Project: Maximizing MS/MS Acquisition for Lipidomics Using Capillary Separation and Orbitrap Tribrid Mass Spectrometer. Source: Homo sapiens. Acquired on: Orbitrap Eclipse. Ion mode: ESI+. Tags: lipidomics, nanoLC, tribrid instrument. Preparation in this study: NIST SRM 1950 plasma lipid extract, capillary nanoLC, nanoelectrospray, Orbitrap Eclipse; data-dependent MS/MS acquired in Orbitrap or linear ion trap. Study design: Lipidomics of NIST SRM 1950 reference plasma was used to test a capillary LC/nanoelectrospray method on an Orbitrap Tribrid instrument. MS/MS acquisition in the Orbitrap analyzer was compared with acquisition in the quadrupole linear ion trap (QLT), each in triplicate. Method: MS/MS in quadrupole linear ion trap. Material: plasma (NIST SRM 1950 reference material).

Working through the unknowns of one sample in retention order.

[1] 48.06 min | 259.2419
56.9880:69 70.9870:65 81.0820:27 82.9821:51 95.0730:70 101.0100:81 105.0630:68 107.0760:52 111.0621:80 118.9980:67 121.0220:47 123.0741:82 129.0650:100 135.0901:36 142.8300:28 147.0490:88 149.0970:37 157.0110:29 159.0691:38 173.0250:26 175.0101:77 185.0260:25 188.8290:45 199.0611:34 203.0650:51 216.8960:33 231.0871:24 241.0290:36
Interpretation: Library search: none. Formula: undetermined.

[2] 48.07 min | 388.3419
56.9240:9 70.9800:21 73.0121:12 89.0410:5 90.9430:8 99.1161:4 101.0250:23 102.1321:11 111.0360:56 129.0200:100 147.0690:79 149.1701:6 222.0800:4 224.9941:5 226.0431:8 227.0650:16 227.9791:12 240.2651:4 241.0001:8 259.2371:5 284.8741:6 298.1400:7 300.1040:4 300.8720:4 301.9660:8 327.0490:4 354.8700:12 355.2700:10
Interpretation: Tentative composition C22H46NO4+.

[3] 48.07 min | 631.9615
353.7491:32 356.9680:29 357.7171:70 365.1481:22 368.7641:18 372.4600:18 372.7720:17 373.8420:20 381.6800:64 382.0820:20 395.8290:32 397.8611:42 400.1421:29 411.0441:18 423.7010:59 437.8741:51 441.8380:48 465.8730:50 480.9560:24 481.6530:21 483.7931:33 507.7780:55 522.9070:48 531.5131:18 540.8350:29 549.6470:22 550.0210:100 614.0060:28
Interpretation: Reads as inorganic or metal-containing ion.

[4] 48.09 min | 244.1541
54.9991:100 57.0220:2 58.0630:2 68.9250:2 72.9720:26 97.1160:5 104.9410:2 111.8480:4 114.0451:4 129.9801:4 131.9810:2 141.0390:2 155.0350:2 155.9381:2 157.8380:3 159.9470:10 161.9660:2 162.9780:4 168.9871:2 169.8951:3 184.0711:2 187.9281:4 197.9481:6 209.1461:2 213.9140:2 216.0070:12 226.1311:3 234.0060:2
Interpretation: Tentative composition C12H22NO4+. This scan alone may not settle the call. Much of the strong signal is not assigned to this ion.

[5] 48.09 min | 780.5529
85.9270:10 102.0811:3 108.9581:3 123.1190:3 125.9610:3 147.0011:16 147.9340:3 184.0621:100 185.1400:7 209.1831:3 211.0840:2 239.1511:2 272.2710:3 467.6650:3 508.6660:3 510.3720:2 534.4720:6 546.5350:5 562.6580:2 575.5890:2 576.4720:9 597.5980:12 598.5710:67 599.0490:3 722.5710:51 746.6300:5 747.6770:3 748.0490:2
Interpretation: Tentative composition C44H79NO8P+. This scan alone may not settle the call.

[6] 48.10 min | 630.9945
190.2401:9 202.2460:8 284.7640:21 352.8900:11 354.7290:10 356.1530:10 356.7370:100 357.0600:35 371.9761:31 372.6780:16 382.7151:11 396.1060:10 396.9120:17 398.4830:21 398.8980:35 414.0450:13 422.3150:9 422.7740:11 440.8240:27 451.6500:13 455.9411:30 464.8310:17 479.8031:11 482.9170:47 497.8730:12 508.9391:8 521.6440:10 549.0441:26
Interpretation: Reads as inorganic or metal-containing ion.

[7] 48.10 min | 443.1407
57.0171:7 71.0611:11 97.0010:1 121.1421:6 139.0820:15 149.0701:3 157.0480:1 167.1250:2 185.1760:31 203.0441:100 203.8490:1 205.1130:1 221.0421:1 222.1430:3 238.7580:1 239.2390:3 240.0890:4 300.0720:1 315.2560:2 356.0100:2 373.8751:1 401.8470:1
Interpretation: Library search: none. Formula candidates: C17H23N4O10+ (score 0.12, explains 54%).

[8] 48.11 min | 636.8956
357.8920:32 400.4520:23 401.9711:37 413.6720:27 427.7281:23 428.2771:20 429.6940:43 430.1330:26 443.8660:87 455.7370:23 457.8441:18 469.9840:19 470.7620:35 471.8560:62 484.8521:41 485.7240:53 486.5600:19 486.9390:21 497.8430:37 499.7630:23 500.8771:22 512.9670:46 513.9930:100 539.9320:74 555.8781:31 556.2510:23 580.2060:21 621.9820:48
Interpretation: Reads as inorganic or metal-containing ion.

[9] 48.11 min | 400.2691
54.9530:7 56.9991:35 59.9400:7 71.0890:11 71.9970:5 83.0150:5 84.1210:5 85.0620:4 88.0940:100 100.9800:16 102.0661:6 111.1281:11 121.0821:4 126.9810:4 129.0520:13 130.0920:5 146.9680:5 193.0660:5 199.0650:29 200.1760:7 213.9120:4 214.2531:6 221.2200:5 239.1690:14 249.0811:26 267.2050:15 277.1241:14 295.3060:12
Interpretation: Tentative composition C21H38NO6+. Much of the strong signal is not assigned to this ion.

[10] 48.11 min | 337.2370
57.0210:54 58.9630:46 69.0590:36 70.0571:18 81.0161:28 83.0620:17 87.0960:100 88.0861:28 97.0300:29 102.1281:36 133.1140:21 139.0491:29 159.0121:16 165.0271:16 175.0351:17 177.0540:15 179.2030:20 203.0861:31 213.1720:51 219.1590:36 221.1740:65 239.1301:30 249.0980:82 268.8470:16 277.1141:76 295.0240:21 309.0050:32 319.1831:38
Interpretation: Tentative composition C20H33O4+. Much of the strong signal is not assigned to this ion.

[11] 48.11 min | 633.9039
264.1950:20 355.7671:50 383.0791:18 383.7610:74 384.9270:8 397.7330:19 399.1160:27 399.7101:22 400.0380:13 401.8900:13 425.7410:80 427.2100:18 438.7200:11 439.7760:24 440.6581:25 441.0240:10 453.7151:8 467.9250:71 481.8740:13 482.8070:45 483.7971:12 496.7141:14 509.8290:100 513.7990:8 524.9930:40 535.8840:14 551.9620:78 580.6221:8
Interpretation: Reads as inorganic or metal-containing ion.

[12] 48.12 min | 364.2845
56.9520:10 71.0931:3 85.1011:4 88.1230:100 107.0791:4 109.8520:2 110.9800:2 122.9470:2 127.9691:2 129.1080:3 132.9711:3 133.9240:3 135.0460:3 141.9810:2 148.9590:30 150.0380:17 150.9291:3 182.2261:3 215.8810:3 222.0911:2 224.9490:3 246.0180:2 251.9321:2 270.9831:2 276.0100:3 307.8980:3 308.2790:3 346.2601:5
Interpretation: Tentative composition C22H38NO3+. Much of the strong signal is not assigned to this ion.

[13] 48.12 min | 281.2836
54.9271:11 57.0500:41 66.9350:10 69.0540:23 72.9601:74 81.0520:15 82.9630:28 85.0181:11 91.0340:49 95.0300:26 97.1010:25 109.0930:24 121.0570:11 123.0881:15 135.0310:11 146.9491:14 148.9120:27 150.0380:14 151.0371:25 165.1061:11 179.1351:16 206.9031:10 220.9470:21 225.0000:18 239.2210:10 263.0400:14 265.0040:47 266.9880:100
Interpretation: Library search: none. Formula: undetermined.

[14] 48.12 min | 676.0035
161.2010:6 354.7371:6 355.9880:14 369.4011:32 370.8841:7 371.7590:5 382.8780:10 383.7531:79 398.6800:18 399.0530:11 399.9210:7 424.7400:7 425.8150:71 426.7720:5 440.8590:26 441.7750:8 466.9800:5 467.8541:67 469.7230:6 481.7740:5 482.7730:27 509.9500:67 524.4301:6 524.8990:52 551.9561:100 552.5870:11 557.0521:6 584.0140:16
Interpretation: Reads as inorganic or metal-containing ion.

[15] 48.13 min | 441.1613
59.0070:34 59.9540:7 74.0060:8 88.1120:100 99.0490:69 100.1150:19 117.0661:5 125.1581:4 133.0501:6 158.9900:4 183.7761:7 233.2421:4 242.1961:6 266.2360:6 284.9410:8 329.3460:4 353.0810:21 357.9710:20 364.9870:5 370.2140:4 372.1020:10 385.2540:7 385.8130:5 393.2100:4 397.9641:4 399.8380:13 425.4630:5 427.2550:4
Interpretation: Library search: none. Formula: undetermined.

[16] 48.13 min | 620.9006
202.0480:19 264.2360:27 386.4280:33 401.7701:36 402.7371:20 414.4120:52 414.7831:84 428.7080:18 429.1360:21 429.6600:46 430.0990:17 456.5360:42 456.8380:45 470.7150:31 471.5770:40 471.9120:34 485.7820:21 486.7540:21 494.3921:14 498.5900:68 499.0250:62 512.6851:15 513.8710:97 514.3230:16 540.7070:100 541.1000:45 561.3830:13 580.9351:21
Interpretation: Reads as inorganic or metal-containing ion.

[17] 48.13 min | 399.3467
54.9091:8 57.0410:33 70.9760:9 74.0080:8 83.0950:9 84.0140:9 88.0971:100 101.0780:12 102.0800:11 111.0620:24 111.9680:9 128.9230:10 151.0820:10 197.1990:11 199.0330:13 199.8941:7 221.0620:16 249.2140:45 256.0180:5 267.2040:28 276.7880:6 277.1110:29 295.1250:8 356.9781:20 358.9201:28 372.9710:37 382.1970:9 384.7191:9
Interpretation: Tentative composition C24H47O4+. Much of the strong signal is not assigned to this ion.

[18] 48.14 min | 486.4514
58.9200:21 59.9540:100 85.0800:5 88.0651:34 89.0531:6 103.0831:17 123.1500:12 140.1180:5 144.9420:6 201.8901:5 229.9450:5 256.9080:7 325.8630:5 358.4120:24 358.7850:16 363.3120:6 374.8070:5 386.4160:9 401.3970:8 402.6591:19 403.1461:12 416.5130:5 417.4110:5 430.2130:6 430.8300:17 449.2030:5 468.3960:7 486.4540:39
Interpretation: Tentative composition C29H60NO4+. This scan alone may not settle the call. Much of the strong signal is not assigned to this ion.

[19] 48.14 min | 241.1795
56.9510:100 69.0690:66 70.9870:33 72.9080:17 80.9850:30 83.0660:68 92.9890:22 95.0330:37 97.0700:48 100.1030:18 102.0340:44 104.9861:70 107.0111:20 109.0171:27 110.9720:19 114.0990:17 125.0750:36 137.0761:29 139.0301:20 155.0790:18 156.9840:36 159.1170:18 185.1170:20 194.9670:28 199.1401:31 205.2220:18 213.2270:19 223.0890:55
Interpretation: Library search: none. Formula: undetermined. Mass differences fit C4H8 to 185.1170.
